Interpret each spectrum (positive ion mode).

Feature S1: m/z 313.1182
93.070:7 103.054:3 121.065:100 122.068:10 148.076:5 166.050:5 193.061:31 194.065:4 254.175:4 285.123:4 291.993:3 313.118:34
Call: Ion C17H17N2O4+, likely [M+H]+ of C17H16N2O4; structure open. This scan alone may not settle the call. Confidence 0.81. Eluted at 155 s.
Possible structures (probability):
  O=C1COc2cc(C(=O)NC3CCCc4occc43)ccc2N1 as [M+H]+, p=0.09
  Miraxanthin-III, O=C(O)C1=CC(=CC=NCCc2ccc(O)cc2)CC(C(=O)O)N1 as [M+H-H2O]+, p=0.04
  O=C(C=Cc1ccc([N+](=O)[O-])cc1)NCCc1ccc(O)cc1 as [M+H]+, p=0.03
  something else, p=0.84
Peak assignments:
  93.070: C7H9+
  121.065: C8H9O+
  148.076: C9H10NO+
  166.050: C8H8NO3+
  193.061: C9H9N2O3+
  313.118: precursor

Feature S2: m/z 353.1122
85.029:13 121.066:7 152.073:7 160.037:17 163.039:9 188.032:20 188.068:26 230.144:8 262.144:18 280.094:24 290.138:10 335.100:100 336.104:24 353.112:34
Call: Precursor loses H2O to 335.100. Small ions: 85.029 C4H5O2+. Eluted at 156 s.

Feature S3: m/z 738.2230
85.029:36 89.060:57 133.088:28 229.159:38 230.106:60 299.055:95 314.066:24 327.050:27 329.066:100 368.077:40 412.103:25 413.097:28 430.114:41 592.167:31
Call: Ion formula probably C33H40NO18+. Confidence 0.56. Eluted at 156 s.
Peak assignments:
  85.029: C4H5O2+
  89.060: C4H9O2+
  133.088: C9H11N+•
  229.159: C16H21O+
  299.055: C16H11O6+
  314.066: C16H12NO6+
  327.050: C17H11O7+
  329.066: C17H13O7+
  368.077: C19H14NO7+
  412.103: C21H18NO8+
  413.097: C17H19NO11+•
  430.114: C21H20NO9+
  592.167: C27H30NO14+

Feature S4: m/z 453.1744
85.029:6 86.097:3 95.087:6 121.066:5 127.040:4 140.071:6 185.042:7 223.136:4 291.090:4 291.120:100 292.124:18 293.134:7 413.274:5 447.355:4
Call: Ion formula probably C20H30NaO10+. Confidence 0.68. Eluted at 157 s.
Peak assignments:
  85.029: C4H5O2+
  95.087: C7H11+
  185.042: C6H10NaO5+
  291.120: C14H20NaO5+

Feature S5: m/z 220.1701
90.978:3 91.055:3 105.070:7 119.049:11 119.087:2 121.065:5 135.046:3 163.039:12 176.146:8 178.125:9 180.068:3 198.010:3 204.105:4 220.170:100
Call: Composition C14H22NO+; not identified further. Eluted at 157 s.

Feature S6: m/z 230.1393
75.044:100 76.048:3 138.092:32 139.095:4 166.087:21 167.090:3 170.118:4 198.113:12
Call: Ion C11H20NO4+, likely [M+H]+ of C11H19NO4; structure open. Confidence 0.76. Eluted at 157 s.
Peak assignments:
  75.044: C3H7O2+
  138.092: C8H12NO+ loss of C3H8O3
  166.087: C9H12NO2+ loss of C2H8O2
  198.113: C10H16NO3+ loss of CH4O

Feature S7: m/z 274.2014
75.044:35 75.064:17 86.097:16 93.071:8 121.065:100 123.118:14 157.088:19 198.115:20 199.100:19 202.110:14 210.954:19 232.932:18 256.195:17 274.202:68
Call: Ion formula probably C14H28NO4+. Eluted at 158 s.

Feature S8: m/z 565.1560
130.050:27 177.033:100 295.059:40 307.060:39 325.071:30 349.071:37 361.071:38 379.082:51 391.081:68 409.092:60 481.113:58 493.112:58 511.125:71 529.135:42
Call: Precursor loses 2 H2O to 529.135, 3 H2O to 511.125. Small ions: 130.050 C5H8NO3+. Eluted at 158 s.

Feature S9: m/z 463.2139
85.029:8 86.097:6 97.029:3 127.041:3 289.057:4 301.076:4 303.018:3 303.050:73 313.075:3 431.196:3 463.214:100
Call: Small ions: 86.097 C5H12N+, 85.029 C4H5O2+. Eluted at 159 s.

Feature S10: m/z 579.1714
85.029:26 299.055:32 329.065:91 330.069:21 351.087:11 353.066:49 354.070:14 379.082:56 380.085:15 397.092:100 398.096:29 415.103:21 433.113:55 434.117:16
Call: Tentatively CC1OC(OC2C(c3c(O)cc4oc(-c5ccc(O)c(O)c5)cc(=O)c4c3O)OC(C)C(O)C2O)C(O)C(O)C1O or a related isomer (C27H30O14, [M+H]+). Confidence 0.51. Eluted at 160 s.
Possible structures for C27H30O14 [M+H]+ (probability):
  CC1OC(OC2C(c3c(O)cc4oc(-c5ccc(O)c(O)c5)cc(=O)c4c3O)OC(C)C(O)C2O)C(O)C(O)C1O, p=0.11
  something else, p=0.89
Peak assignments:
  85.029: C4H5O2+
  299.055: C16H11O6+
  329.065: C17H13O7+
  351.087: C20H15O6+
  353.066: C19H13O7+
  397.092: C21H17O8+
  415.103: C21H19O9+
  433.113: C21H21O10+

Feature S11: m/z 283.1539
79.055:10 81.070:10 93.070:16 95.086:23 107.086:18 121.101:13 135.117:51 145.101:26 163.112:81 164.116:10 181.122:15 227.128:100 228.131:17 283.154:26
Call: Ion C15H23O5+, likely [M+H]+ of C15H22O5; structure open. Confidence 0.79. Eluted at 161 s.
Peak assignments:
  79.055: C6H7+
  81.070: C6H9+
  93.070: C7H9+
  95.086: C7H11+
  107.086: C8H11+
  121.101: C9H13+
  135.117: C10H15+
  145.101: C11H13+
  163.112: C11H15O+
  181.122: C11H17O2+
  227.128: C12H19O4+ loss of C3H4O
  283.154: precursor

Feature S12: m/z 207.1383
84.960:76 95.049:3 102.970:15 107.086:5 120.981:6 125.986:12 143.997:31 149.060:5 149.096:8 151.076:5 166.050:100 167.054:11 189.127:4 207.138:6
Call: Composition C13H19O2+; not identified further. This scan alone may not settle the call. Some main peaks are unassigned, so the spectrum may be mixed. Eluted at 161 s.

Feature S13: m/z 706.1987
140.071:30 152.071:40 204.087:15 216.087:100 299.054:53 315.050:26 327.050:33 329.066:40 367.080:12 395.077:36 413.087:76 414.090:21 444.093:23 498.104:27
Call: Ion formula probably C32H36NO17+. Confidence 0.56. Eluted at 162 s.
Peak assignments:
  140.071: C7H10NO2+
  152.071: C8H10NO2+
  204.087: C8H14NO5+
  216.087: C9H14NO5+
  299.054: C16H11O6+
  315.050: C16H11O7+
  327.050: C17H11O7+
  329.066: C17H13O7+
  367.080: C20H15O7+
  395.077: C21H15O8+
  413.087: C21H17O9+
  444.093: C21H18NO10+
  498.104: C24H20NO11+

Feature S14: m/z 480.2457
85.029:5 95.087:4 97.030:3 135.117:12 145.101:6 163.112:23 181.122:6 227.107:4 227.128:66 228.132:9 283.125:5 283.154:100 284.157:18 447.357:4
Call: Ion formula probably C21H38NO11+. Confidence 0.51. Eluted at 162 s.
Peak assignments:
  85.029: C4H5O2+
  135.117: C10H15+
  145.101: C11H13+
  163.112: C11H15O+
  181.122: C11H17O2+
  227.107: C15H15O2+
  227.128: C12H19O4+
  283.154: C15H23O5+

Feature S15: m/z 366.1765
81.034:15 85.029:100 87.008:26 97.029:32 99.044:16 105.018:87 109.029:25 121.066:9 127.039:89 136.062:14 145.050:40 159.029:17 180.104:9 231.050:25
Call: Tentatively CCC=CCCOC1OC(COC(=O)CC(=O)O)C(O)C(O)C1O or a related isomer (C15H24O9, [M+NH4]+). Confidence 0.51. Eluted at 163 s.
Possible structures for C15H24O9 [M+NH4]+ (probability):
  CCC=CCCOC1OC(COC(=O)CC(=O)O)C(O)C(O)C1O, p=0.43
  something else, p=0.57
Peak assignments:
  81.034: C5H5O+
  85.029: C4H5O2+
  87.008: C3H3O3+
  97.029: C5H5O2+
  99.044: C5H7O2+
  105.018: C3H5O4+
  109.029: C6H5O2+
  127.039: C6H7O3+
  145.050: C6H9O4+
  159.029: C6H7O5+

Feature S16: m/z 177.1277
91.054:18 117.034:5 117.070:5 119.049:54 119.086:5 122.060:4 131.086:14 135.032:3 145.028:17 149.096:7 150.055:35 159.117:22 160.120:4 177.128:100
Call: Ion C12H17O+, likely [M+H]+ of C12H16O; structure open. Confidence 0.80. Eluted at 163 s.
Peak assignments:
  91.054: C7H7+ loss of C5H10O
  117.070: C9H9+ loss of C3H8O
  119.049: C8H7O+ loss of C4H10
  119.086: C9H11+ loss of C3H6O
  131.086: C10H11+ loss of C2H6O
  149.096: C10H13O+ loss of C2H4
  159.117: C12H15+ loss of H2O
  177.128: precursor

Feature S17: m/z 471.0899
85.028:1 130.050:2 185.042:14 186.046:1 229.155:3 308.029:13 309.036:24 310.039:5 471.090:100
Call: [M+Na]+ of C21H20O11; probably Kaempferol-3-O-glucoside, O=c1c(OC2OC(CO)C(O)C(O)C2O)c(-c2ccc(O)cc2)oc2cc(O)cc(O)c12 or a near isomer. Likely class: Flavonoids. Confidence 0.82. Eluted at 164 s.
Possible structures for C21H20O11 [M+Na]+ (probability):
  Kaempferol-3-O-glucoside, O=c1c(OC2OC(CO)C(O)C(O)C2O)c(-c2ccc(O)cc2)oc2cc(O)cc(O)c12, p=0.82
  kaempferol 3-O-glucofuranoside, O=c1c(OC2OC(C(O)CO)C(O)C2O)c(-c2ccc(O)cc2)oc2cc(O)cc(O)c12, p=0.04
  something else, p=0.14
Peak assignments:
  85.028: C4H5O2+
  185.042: C6H10NaO5+
  308.029: C15H9NaO6+•
  309.036: C15H10NaO6+
  471.090: precursor

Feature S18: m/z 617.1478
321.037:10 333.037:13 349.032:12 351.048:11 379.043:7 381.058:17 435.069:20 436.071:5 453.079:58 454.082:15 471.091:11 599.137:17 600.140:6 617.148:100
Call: [M+Na]+ of C27H30O15; probably 2''-O-rhamnosylisoorietin, CC1OC(OC2C(c3c(O)cc4oc(-c5ccc(O)c(O)c5)cc(=O)c4c3O)OC(CO)C(O)C2O)C(O)C(O)C1O or a near isomer. Confidence 0.85. Eluted at 165 s.
Possible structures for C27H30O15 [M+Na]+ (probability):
  2''-O-rhamnosylisoorietin, CC1OC(OC2C(c3c(O)cc4oc(-c5ccc(O)c(O)c5)cc(=O)c4c3O)OC(CO)C(O)C2O)C(O)C(O)C1O, p=0.33
  Orientin 2''-O-rhamnoside, CC1OC(OC2C(c3c(O)cc(O)c4c(=O)cc(-c5ccc(O)c(O)c5)oc34)OC(CO)C(O)C2O)C(O)C(O)C1O, p=0.04
  something else, p=0.63
Peak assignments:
  321.037: C16H10NaO6+
  333.037: C17H10NaO6+
  349.032: C17H10NaO7+
  351.048: C17H12NaO7+
  379.043: C18H12NaO8+
  381.058: C18H14NaO8+
  435.069: C21H16NaO9+
  453.079: C21H18NaO10+
  471.091: C21H20NaO11+
  599.137: C27H28NaO14+ loss of H2O
  617.148: precursor

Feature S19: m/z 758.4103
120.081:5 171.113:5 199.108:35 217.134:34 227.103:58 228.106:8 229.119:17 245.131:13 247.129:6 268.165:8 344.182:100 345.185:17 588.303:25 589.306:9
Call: Ion C37H56N7O10+, likely [M+H]+ of C37H55N7O10; structure open. Confidence 0.87. Eluted at 166 s.
Possible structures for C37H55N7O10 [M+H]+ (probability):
  CC(NC(=O)C(N)C(C)C)C(=O)N1CCCC1C(=O)NC(Cc1ccccc1)C(=O)N1CCCC1C(=O)NC(CCC(=O)O)C(=O)NC(C(=O)O)C(C)C (in silico), p=0.22
  something else, p=0.78
Peak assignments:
  120.081: C8H10N+
  171.113: C8H15N2O2+
  199.108: C9H15N2O3+
  217.134: C13H17N2O+
  268.165: C13H22N3O3+

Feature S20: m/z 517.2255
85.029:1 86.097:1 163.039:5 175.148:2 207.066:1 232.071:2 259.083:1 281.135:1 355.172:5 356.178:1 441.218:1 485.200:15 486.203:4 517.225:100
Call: Ion C22H38NaO12+, likely [M+Na]+ of C22H38O12; structure open. Confidence 0.85. Eluted at 168 s.
Peak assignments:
  85.029: C4H5O2+
  163.039: C9H7O3+
  175.148: C13H19+
  207.066: C11H11O4+
  259.083: C11H15O7+
  281.135: C13H22NaO5+
  355.172: C16H28NaO7+
  485.200: C21H34NaO11+ loss of CH4O
  517.225: precursor

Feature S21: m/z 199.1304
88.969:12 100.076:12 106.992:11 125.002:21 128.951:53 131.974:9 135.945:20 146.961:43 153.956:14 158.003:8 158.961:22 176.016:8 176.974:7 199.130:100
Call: No annotation. Eluted at 169 s.

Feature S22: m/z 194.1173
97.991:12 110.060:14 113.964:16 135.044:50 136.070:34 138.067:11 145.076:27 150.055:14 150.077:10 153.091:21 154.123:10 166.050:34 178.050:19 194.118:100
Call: Ion formula probably C11H16NO2+. Eluted at 170 s.

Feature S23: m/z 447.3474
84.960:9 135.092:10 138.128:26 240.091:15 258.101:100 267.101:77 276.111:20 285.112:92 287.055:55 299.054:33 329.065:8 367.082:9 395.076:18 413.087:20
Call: Ion formula probably C28H47O4+. This scan alone may not settle the call. Some main peaks are unassigned, so the spectrum may be mixed. Eluted at 171 s.

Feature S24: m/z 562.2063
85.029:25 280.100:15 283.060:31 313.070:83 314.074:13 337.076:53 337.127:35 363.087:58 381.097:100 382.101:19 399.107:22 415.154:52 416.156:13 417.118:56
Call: Small ions: 85.029 C4H5O2+. Eluted at 171 s.

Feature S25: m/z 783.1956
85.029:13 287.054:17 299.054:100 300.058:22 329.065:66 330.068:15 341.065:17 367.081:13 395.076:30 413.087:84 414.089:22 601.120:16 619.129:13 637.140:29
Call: Ion C34H39O21+, likely [M+H]+ of C34H38O21; structure open. Confidence 0.87. Eluted at 174 s.
Peak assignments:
  85.029: C4H5O2+
  287.054: C15H11O6+
  299.054: C16H11O6+
  329.065: C17H13O7+
  341.065: C18H13O7+
  367.081: C20H15O7+
  395.076: C21H15O8+
  413.087: C21H17O9+
  601.120: C28H25O15+
  619.129: C28H27O16+
  637.140: C28H29O17+

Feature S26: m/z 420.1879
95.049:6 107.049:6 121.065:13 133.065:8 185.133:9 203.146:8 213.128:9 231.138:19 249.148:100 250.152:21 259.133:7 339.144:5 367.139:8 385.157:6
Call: No confident match or formula. Eluted at 174 s.

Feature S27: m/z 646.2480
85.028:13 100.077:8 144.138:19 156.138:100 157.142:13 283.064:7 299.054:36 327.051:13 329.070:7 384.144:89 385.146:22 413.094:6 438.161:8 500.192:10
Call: Small ions: 100.077 C5H10NO+, 85.028 C4H5O2+. Eluted at 175 s.

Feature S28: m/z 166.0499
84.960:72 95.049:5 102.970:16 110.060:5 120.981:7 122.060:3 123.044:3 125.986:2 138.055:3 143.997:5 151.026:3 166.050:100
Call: Likely calcium adduct ion: CaC2H12N3O3+. Confidence 0.59. Eluted at 175 s.

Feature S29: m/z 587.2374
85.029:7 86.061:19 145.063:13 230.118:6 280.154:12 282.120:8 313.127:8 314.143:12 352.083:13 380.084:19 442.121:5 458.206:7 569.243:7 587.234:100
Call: Small ions: 86.061 C4H8NO+, 85.029 C4H5O2+. Eluted at 175 s.

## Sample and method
Source: Zea mays
Acquired on: Q-Exactive
Preparation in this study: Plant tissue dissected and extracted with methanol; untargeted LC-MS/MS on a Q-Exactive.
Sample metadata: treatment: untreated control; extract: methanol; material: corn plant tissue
Project: Corn-Bacillus Interaction V
Tags: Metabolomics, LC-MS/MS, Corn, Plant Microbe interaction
